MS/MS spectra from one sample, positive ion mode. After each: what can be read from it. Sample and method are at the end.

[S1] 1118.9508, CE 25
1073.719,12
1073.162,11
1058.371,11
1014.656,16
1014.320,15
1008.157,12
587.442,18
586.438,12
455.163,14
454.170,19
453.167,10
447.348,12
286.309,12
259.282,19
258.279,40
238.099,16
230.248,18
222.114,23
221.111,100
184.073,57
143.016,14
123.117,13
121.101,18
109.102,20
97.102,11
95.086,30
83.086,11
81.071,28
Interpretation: Low-mass fragments fit 109.102 C8H13+, 97.102 C7H13+, 95.086 C7H11+, 83.086 C6H11+, 81.071 C6H9+.

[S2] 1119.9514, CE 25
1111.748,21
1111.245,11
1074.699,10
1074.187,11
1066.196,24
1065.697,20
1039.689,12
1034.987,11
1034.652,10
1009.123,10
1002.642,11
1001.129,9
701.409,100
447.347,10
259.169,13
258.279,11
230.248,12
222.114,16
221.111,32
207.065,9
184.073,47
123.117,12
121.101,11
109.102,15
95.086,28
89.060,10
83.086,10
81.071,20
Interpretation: Low-mass fragments fit 109.102 C8H13+, 95.086 C7H11+, 89.060 C4H9O2+, 83.086 C6H11+, 81.071 C6H9+.

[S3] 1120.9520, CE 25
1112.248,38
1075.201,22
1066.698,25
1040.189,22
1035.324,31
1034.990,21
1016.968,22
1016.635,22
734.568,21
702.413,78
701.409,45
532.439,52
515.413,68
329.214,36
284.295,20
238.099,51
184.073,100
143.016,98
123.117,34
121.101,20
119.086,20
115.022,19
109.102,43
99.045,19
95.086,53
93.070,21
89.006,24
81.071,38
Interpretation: Low-mass fragments fit 109.102 C8H13+, 99.045 C5H7O2+, 95.086 C7H11+, 93.070 C7H9+, 81.071 C6H9+.

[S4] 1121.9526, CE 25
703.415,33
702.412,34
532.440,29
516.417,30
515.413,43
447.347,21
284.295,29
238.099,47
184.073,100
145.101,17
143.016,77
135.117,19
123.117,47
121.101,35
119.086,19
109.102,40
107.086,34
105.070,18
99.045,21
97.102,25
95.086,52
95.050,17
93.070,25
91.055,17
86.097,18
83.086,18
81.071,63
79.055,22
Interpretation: Low-mass fragments fit 109.102 C8H13+, 107.086 C8H11+, 105.070 C8H9+, 99.045 C5H7O2+, 97.102 C7H13+, 95.086 C7H11+, 95.050 C6H7O+, 93.070 C7H9+, 91.055 C7H7+, 86.097 C5H12N+, 83.086 C6H11+, 81.071 C6H9+, 79.055 C6H7+.

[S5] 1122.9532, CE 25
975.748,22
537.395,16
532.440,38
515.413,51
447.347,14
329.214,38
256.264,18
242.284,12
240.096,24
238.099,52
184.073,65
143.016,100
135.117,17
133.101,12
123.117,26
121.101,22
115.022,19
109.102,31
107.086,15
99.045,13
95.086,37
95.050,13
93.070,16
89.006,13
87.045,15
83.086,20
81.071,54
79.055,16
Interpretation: Low-mass fragments fit 109.102 C8H13+, 107.086 C8H11+, 99.045 C5H7O2+, 95.086 C7H11+, 95.050 C6H7O+, 93.070 C7H9+, 87.045 C4H7O2+, 83.086 C6H11+, 81.071 C6H9+, 79.055 C6H7+.

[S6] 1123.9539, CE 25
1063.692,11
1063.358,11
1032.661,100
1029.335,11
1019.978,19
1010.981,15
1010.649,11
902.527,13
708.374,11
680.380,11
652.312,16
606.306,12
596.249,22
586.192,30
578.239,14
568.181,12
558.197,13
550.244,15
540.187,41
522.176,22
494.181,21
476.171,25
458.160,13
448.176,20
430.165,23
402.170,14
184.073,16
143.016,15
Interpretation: Unassigned.

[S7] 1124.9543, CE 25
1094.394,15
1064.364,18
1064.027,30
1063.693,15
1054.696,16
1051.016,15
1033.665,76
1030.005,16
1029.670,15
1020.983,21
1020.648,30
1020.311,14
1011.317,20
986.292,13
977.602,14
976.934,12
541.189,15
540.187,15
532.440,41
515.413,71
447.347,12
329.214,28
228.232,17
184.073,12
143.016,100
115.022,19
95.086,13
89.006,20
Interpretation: Low-mass fragments fit 95.086 C7H11+.

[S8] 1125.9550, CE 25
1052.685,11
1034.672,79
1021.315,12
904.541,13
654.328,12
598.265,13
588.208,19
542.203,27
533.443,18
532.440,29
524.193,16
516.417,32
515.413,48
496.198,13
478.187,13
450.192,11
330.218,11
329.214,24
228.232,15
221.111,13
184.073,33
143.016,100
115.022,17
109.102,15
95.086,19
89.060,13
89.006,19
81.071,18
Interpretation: Low-mass fragments fit 109.102 C8H13+, 95.086 C7H11+, 89.060 C4H9O2+, 81.071 C6H9+.

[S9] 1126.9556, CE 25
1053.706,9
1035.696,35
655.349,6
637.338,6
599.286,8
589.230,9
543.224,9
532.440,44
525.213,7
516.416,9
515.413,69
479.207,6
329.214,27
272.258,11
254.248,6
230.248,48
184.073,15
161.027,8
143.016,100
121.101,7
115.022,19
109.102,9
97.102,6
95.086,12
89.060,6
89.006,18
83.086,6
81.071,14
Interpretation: Low-mass fragments fit 109.102 C8H13+, 97.102 C7H13+, 95.086 C7H11+, 89.060 C4H9O2+, 83.086 C6H11+, 81.071 C6H9+.

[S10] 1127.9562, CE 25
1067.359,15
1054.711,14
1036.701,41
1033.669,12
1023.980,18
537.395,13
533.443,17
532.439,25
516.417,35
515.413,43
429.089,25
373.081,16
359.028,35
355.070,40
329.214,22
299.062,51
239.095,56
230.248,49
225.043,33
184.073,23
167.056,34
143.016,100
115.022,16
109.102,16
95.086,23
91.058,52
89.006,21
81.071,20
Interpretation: Low-mass fragments fit 109.102 C8H13+, 95.086 C7H11+, 81.071 C6H9+.

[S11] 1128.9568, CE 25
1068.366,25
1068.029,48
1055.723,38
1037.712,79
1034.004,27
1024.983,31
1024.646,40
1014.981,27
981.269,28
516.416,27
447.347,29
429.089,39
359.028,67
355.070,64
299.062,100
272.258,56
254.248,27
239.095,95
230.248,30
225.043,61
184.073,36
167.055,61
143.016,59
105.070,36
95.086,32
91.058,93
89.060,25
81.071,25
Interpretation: Low-mass fragments fit 105.070 C8H9+, 95.086 C7H11+, 89.060 C4H9O2+, 81.071 C6H9+.

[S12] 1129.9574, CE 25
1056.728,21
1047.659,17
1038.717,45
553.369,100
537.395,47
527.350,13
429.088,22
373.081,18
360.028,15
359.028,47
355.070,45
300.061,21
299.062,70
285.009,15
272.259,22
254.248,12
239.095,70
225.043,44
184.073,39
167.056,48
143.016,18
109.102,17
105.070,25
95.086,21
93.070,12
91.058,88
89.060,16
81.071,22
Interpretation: Low-mass fragments fit 109.102 C8H13+, 105.070 C8H9+, 95.086 C7H11+, 93.070 C7H9+, 89.060 C4H9O2+, 81.071 C6H9+.

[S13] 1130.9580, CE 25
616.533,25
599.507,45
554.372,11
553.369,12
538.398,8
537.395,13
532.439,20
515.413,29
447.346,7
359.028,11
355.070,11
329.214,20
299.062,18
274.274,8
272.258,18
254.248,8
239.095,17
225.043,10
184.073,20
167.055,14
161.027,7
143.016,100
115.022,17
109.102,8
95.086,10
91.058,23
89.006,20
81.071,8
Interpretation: Low-mass fragments fit 109.102 C8H13+, 95.086 C7H11+, 81.071 C6H9+.

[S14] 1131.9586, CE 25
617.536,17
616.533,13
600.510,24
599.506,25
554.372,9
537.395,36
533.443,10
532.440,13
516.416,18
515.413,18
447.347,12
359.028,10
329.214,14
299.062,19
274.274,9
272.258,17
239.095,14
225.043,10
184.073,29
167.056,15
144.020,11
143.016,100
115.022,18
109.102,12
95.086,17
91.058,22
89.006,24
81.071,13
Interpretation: Low-mass fragments fit 109.102 C8H13+, 95.086 C7H11+, 81.071 C6H9+.

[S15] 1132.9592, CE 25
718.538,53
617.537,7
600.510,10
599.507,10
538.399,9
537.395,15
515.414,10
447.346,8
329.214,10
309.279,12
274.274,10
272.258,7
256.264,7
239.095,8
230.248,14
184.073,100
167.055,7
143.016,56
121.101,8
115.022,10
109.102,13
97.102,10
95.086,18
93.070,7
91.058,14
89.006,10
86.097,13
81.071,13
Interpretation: Low-mass fragments fit 109.102 C8H13+, 97.102 C7H13+, 95.086 C7H11+, 93.070 C7H9+, 86.097 C5H12N+, 81.071 C6H9+.

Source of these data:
Sample origin: Mus musculus
Acquired on: Thermo Q Exactive Plus Orbitrap
Treatment: 50 nm polystyrene nanoplastic
Material: liver
Time: 12 weeks
Dose: 100 mg/kg body weight weekly
Sample metadata: chromatography: None (Direct infusion); condition: 50 nm
Study: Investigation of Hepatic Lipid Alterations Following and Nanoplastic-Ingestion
